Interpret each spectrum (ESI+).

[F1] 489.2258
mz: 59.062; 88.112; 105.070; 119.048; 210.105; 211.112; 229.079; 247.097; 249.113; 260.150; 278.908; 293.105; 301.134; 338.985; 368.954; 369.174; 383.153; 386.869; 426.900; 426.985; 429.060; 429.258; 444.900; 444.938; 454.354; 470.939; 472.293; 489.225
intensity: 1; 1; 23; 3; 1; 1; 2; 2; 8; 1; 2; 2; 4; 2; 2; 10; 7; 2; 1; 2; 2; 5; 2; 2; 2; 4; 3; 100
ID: By mass alone: 105.070 C8H9+, 88.112 C5H14N+. No confident formula. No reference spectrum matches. RT = 87 s

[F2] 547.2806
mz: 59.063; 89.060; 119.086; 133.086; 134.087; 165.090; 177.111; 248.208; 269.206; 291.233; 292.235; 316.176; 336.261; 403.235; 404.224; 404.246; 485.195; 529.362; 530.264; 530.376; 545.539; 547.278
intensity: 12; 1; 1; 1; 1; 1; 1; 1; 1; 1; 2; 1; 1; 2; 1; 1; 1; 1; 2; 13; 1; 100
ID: By mass alone: 119.086 C9H11+, 89.060 C4H9O2+. No confident formula. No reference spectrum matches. RT = 89 s

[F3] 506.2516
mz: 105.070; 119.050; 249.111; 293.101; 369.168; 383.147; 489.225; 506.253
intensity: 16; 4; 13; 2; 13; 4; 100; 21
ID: Ion formula probably C30H36NO6+. Estimated probability 0.57. RT = 92 s.
Assigned peaks: 506.253 C30H36NO6+ precursor | 489.225 C30H33O6+ loss of NH3 | 383.147 C22H23O6+ | 369.168 C22H25O5+ | 249.111 C14H17O4+ | 105.070 C8H9+

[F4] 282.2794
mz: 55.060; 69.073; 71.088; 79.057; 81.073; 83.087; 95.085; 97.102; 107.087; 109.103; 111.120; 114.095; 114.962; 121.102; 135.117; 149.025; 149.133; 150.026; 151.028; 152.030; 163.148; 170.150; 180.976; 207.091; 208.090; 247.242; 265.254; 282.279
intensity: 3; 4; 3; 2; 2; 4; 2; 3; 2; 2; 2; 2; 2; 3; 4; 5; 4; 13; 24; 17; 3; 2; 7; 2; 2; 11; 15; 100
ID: Ion formula probably C18H36NO+. RT = 165 s

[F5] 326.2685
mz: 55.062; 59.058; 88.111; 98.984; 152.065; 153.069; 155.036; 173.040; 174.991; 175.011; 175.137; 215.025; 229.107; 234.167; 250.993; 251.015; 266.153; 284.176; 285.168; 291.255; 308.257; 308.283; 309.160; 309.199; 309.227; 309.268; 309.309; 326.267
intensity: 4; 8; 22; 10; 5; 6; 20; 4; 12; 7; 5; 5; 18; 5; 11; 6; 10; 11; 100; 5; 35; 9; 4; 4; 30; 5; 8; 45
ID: Ion formula probably C19H36NO3+. Some main peaks are unassigned, so the spectrum may be mixed. RT = 142 s

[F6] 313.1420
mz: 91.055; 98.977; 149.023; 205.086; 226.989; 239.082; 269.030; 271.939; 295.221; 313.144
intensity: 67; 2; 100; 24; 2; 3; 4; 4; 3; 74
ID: [M+H]+ of C19H20O4; probably Benzyl butyl phthalate, CCCCOC(=O)c1ccccc1C(=O)OCc1ccccc1 or a near isomer. Estimated probability 0.72. RT = 131 s.
Candidates for C19H20O4 [M+H]+, with the chance of each: Benzyl butyl phthalate, CCCCOC(=O)c1ccccc1C(=O)OCc1ccccc1 0.72 | something else 0.28
Assigned peaks: 313.144 C19H21O4+ precursor | 205.086 C12H13O3+ | 149.023 C8H5O3+ | 91.055 C7H7+

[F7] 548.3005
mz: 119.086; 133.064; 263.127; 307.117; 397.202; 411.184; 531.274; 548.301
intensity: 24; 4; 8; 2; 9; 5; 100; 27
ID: Ion C33H42NO6+, likely [M+NH4]+ of C33H38O6; structure open. Estimated probability 0.90. RT = 129 s.
Assigned peaks: 548.301 C33H42NO6+ precursor | 531.274 C33H39O6+ loss of NH3 | 397.202 C24H29O5+ | 263.127 C15H19O4+ | 133.064 C9H9O+ | 119.086 C9H11+

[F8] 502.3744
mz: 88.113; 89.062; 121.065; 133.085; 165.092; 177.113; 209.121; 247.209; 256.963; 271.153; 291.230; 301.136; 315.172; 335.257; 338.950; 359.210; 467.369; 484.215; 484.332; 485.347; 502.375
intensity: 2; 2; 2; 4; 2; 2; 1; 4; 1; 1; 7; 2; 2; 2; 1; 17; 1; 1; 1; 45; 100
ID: Ion C27H52NO7+, likely [M+NH4]+ of C27H48O7; structure open. A better scan would help confirm this. Estimated probability 0.86. RT = 95 s.
Candidates for C27H48O7 [M+NH4]+, with the chance of each: CCCCCCCCCc1ccc(OCCOCCOCCOCCOCCOCCO)cc1 0.08 | CCCCCCC(C)(C)c1ccc(OCCOCCOCCOCCOCCOCCO)cc1 0.07 | something else 0.85
Assigned peaks: 502.375 C27H52NO7+ precursor | 485.347 C27H49O7+ loss of NH3 | 165.092 C10H13O2+ | 121.065 C8H9O+

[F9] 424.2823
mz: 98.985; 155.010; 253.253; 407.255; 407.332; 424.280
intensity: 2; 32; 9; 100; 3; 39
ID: Neutral losses: NH3 to 407.255. Formula candidates: C20H43NO6P+ (77% of fragment height); C25H39NNaO3+ (77% of fragment height). If C20H43NO6P+: assigned ions: 407.255 C20H40O6P+, 253.253 C17H33O+, 155.010 C3H8O5P+. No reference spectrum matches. RT = 105 s

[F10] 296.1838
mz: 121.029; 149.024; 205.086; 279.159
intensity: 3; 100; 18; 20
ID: [M+NH4]+ of C16H22O4; a weak lead is Dibutyl phthalate, CCCCOC(=O)c1ccccc1C(=O)OCCCC or something close to it. Likely class: Benzene and substituted derivatives. Estimated probability 0.53. RT = 153 s.
Candidates for C16H22O4 [M+NH4]+, with the chance of each: Dibutyl phthalate, CCCCOC(=O)c1ccccc1C(=O)OCCCC 0.53 | Diisobutyl phthalate, CC(C)COC(=O)c1ccccc1C(=O)OCC(C)C 0.03 | something else 0.44
Assigned peaks: 279.159 C16H23O4+ loss of NH3 | 149.024 C8H5O3+

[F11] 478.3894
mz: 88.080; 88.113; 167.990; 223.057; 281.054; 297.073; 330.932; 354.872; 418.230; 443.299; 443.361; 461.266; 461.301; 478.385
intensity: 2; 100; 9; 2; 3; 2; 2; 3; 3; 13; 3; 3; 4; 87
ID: Ion formula probably C29H52NO4+. A better scan would help confirm this. Estimated probability 0.86. RT = 137 s.
Assigned peaks: 478.385 C29H52NO4+ precursor | 88.113 C5H14N+

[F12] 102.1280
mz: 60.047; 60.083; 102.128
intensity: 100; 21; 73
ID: Ion formula probably C6H16N+. RT = 157 s

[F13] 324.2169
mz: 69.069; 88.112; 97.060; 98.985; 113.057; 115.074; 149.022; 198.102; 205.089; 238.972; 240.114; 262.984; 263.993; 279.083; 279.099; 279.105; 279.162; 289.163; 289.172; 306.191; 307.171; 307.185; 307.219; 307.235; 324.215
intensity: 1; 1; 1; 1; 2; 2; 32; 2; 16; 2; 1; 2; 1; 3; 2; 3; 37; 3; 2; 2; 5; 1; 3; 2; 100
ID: Composition C18H30NO4+; not identified further. A better scan would help confirm this. RT = 142 s

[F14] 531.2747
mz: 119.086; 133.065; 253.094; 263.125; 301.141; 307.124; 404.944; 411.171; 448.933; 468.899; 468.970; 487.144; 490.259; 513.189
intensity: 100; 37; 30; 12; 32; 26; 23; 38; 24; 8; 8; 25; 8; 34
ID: Ion formula probably C33H39O6+. Another ion of the same compound would help confirm this. RT = 138 s

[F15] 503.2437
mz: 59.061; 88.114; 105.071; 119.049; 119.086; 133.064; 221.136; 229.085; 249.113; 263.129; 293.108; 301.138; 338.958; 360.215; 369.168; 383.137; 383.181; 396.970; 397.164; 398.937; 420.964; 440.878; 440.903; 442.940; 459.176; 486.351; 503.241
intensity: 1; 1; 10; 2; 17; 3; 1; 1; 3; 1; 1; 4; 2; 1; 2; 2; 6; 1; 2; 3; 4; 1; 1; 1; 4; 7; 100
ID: By mass alone: 119.086 C9H11+, 105.071 C8H9+. No confident formula. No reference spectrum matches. RT = 101 s

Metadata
Species: Mus musculus
Strain: C57BL/6
Material: lipid standards
Run type: standard
Title: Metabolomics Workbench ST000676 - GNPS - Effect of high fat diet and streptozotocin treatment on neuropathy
